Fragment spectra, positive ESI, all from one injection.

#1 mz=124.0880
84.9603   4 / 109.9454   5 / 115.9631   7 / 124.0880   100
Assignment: Ion formula probably C6H10N3+. A better scan would help confirm this. Retention 9.6 min.

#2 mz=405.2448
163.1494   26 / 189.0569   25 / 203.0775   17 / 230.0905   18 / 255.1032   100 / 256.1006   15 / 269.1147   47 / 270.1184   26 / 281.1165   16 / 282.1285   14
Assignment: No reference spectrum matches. No formula scored well. Low-mass fragments fit 163.1494 C12H19+. Retention 9.9 min.

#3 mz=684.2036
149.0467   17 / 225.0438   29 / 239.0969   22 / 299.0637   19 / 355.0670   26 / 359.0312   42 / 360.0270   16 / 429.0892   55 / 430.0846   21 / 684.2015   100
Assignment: Likely siloxane background ion. A better scan would help confirm this. (p = 0.93). Retention 12.8 min.

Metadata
Organism: Citrus sinensis
Instrument: maXis 4G
Study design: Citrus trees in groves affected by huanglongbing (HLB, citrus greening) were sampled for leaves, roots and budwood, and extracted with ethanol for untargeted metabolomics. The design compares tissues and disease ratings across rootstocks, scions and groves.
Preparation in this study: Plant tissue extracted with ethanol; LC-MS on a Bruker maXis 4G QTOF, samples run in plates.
Material: Budwood
Hlb disease rating: 1
Genotype: rootstock: Swingle
Strain: Hamlin
Title: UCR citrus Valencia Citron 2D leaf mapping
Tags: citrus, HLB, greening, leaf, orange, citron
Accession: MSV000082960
